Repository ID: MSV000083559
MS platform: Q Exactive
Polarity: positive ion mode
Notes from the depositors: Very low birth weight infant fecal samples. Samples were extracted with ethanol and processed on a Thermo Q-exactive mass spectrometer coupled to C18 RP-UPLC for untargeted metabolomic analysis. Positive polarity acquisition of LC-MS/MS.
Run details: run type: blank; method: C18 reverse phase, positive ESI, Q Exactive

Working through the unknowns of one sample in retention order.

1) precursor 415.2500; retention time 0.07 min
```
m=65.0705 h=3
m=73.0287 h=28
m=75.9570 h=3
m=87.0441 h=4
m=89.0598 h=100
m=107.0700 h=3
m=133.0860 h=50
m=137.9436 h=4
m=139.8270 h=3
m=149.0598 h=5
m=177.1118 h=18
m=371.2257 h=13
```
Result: Fragments with one fitting formula: 89.0598 C4H9O2+, 73.0287 C3H5O2+. Formula candidates: C22H39O5S+ 0.30; C25H35O5+ 0.11.

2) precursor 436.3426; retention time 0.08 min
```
m=57.0704 h=7 (C4H9+)
m=71.0859 h=20 (C5H11+)
m=89.0597 h=4
m=90.9767 h=4
m=94.8690 h=3
m=138.0190 h=3
m=149.0233 h=100 (C8H5O3+)
m=155.0704 h=6 (C8H11O3+)
m=167.0341 h=21 (C8H7O4+)
```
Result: C26H46NO4+; most likely C26H42O4 as [M+NH4]+. No structure assigned. Likely class: Benzene and substituted derivatives. Estimated probability 0.92.
Chance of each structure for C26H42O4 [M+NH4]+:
Dinonyl phthalate, CCCCCCCCCOC(=O)c1ccccc1C(=O)OCCCCCCCCC, p=11%
Octyl decyl phthalate, CCCCCCCCCCOC(=O)c1ccccc1C(=O)OCCCCCCCC, p=5%
1-O-heptyl 2-O-undecyl benzene-1,2-dicarboxylate, CCCCCCCCCCCOC(=O)c1ccccc1C(=O)OCCCCCCC, p=4%
bis(2-ethylheptyl) benzene-1,2-dicarboxylate, CCCCCC(CC)COC(=O)c1ccccc1C(=O)OCC(CC)CCCCC, p=3%
something else, p=77%

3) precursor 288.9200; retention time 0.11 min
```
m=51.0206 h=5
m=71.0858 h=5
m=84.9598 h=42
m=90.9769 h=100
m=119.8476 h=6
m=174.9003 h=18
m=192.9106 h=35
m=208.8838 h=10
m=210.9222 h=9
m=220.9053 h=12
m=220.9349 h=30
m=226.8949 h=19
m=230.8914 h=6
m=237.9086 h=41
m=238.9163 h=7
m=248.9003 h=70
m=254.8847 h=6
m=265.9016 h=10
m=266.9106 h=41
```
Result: Likely inorganic or metal-containing ion. Estimated probability 0.80.

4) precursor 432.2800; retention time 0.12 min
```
m=73.8897 h=5
m=89.0599 h=100 (C4H9O2+ (*CCOCCO))
m=90.9768 h=7
m=133.0861 h=69 (C6H13O3+ (*CCOCCOCCO))
m=177.1127 h=26 (C8H17O4+ (*CCOCCOCCOCCO))
m=233.9895 h=6
m=415.2551 h=7 (C18H39O10+ loss of NH3)
m=426.1895 h=6
```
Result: [M+NH4]+ of C18H38O10, probably Nonaethylene glycol, OCCOCCOCCOCCOCCOCCOCCOCCOCCO. Estimated probability 0.86.
Chance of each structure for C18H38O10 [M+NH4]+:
Nonaethylene glycol, OCCOCCOCCOCCOCCOCCOCCOCCOCCO, p=86%
something else, p=14%

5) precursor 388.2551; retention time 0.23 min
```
m=74.0968 h=8
m=79.1045 h=2
m=89.0598 h=100 (C4H9O2+ (*CCOCCO))
m=90.0632 h=3
m=90.9766 h=3
m=133.0861 h=56 (C6H13O3+ (*CCOCCOCCO))
m=177.1122 h=17 (C8H17O4+ (*CCOCCOCCOCCO))
m=214.9187 h=2
m=219.0057 h=2
m=225.1883 h=2
m=232.9288 h=3
m=250.9404 h=2
m=371.2292 h=17 (C16H35O9+ loss of NH3)
m=372.2294 h=2
```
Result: [M+NH4]+ of C16H34O9, probably Octaethylene glycol, OCCOCCOCCOCCOCCOCCOCCOCCO. Likely class: Organooxygen compounds. Estimated probability 0.89.
Chance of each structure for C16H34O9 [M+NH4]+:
Octaethylene glycol, OCCOCCOCCOCCOCCOCCOCCOCCO, p=89%
something else, p=11%

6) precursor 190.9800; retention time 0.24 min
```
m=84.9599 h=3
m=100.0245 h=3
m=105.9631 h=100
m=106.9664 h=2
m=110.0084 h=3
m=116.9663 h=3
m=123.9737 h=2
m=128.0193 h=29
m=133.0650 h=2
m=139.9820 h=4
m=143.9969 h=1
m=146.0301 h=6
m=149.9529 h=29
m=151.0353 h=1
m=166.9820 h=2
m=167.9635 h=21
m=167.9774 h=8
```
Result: Likely inorganic or metal-containing ion. Estimated probability 0.80.

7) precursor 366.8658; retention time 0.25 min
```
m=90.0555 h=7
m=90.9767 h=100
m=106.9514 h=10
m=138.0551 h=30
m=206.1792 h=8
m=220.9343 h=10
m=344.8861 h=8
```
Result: Likely inorganic or metal-containing ion. Estimated probability 0.65.

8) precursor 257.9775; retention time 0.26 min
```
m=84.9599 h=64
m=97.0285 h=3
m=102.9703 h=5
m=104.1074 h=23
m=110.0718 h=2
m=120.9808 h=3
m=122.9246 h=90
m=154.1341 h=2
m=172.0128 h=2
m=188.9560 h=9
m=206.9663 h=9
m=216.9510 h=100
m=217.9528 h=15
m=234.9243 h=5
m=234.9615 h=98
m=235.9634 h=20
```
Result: Likely inorganic or metal-containing ion. Estimated probability 0.80.

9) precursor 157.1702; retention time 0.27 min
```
m=55.0548 h=1
m=56.9653 h=3
m=58.0656 h=55 (C3H8N+ loss of C6H13N)
m=59.0690 h=2
m=69.0701 h=1
m=74.0965 h=1
m=74.9313 h=2
m=78.9971 h=2
m=83.0856 h=1
m=84.0809 h=3
m=84.9597 h=1
m=97.0077 h=13
m=97.0648 h=1
m=102.0913 h=1
m=106.9920 h=19
m=110.0714 h=14
m=111.0203 h=1
m=111.0746 h=1
m=111.9684 h=4
m=115.9641 h=2
m=125.0026 h=36
m=126.9554 h=1
m=129.9787 h=2
m=133.9499 h=1
m=134.9727 h=1
m=140.1434 h=78 (C9H18N+ loss of NH3)
m=141.1467 h=9
m=157.1701 h=100 (C9H21N2+ (precursor))
```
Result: [M+H]+ of C9H20N2; best candidate, uncertain: 4-Amino-2,2,6,6-tetramethylpyridine, CC1(C)CC(N)CC(C)(C)N1. Estimated probability 0.65.
Chance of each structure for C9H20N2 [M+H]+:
4-Amino-2,2,6,6-tetramethylpyridine, CC1(C)CC(N)CC(C)(C)N1, p=65%
something else, p=35%

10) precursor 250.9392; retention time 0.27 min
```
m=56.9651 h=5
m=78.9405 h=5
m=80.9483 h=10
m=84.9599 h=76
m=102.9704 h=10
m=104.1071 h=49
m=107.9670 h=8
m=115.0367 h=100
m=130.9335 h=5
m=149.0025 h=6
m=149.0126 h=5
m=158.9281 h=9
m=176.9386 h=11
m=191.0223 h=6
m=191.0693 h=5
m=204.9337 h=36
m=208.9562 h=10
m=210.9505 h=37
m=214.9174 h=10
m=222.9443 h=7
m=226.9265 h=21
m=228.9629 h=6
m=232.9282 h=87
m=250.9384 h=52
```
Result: Likely inorganic or metal-containing ion. Estimated probability 0.80.

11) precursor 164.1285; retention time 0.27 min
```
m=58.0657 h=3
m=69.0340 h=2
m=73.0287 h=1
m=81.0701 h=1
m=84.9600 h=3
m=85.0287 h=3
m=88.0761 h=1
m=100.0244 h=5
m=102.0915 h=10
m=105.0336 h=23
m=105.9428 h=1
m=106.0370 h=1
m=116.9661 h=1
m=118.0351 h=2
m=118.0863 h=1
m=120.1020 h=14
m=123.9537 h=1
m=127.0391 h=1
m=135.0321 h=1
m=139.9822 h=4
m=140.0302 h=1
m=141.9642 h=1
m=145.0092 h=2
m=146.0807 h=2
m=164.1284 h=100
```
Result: Ion formula C7H18NO3+; adduct and structure open.

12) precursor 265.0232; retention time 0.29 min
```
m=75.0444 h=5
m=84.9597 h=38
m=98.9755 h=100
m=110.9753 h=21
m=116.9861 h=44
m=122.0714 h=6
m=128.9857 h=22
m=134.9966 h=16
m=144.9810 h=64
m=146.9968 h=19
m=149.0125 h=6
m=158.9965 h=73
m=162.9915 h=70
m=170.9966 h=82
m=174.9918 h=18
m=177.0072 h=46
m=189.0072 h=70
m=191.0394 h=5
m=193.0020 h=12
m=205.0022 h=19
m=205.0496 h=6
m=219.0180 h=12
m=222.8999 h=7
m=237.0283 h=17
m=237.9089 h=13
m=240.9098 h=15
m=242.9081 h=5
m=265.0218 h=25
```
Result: Reads as calcium adduct ion (CaC7H13O8+). Estimated probability 0.97.

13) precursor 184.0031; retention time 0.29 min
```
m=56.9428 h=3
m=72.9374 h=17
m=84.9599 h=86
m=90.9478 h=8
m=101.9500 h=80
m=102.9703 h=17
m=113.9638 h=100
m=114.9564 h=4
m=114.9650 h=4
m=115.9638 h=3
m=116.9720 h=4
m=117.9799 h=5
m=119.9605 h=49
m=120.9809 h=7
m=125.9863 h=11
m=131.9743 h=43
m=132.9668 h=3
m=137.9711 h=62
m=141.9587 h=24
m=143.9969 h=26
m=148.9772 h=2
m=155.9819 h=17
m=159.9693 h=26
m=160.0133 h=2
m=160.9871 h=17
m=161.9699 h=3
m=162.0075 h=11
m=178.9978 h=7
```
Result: Likely inorganic or metal-containing ion. Estimated probability 0.80.

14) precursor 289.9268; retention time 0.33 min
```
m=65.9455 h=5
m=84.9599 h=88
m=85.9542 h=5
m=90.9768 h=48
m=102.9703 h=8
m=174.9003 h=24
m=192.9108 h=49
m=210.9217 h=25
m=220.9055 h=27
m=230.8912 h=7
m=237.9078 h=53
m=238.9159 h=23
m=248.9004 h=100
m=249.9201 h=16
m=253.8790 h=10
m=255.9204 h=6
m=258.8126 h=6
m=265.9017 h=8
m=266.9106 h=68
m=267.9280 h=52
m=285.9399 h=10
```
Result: Likely inorganic or metal-containing ion. Estimated probability 0.80.

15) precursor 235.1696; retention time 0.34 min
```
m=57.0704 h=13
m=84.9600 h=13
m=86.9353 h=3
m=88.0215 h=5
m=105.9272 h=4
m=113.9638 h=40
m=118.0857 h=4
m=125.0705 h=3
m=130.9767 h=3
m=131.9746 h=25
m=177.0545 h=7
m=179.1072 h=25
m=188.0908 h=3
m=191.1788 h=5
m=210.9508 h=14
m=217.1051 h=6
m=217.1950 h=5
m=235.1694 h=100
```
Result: Ion formula C15H23O2+; adduct and structure open.

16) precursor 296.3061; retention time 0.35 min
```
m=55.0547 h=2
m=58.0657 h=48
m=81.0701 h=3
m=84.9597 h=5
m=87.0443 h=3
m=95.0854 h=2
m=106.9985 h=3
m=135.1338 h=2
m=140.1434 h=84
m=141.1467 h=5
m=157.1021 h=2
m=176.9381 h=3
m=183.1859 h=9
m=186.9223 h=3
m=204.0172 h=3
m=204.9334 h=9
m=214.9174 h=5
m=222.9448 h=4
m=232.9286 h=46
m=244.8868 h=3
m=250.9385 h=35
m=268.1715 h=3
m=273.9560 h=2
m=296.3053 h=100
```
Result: Fragments with one fitting formula: 140.1434 C9H18N+, 58.0657 C3H8N+.

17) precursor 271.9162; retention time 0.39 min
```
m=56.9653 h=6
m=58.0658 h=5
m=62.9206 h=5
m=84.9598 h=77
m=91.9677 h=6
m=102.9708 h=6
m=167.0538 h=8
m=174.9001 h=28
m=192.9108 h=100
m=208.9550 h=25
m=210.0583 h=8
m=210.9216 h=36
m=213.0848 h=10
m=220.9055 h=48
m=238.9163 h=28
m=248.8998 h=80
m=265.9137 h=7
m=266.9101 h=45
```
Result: Likely inorganic or metal-containing ion. Estimated probability 0.80.

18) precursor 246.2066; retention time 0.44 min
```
m=57.0701 h=1
m=62.0606 h=10 (C2H8NO+)
m=69.0705 h=1
m=73.0288 h=12 (C3H5O2+)
m=81.0704 h=1
m=85.0649 h=1
m=89.0232 h=1
m=102.0915 h=48 (C5H12NO+)
m=103.0756 h=1
m=103.0948 h=3
m=123.0807 h=1
m=123.1168 h=4 (C9H15+)
m=124.0871 h=13
m=129.0911 h=2
m=174.9030 h=1
m=204.9293 h=1
m=246.2066 h=100 (C13H28NO3+ (precursor))
```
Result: Ion formula C13H28NO3+; adduct and structure open. A better scan would help confirm this. Estimated probability 0.94.

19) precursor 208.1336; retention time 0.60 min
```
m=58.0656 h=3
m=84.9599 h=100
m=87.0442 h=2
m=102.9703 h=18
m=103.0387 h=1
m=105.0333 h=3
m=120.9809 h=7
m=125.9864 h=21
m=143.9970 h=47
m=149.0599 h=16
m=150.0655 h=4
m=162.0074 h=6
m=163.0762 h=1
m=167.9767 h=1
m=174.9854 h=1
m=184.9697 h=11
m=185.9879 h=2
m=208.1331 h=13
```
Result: Tentative composition C12H18NO2+. Some main peaks are unassigned, so the spectrum may be mixed.
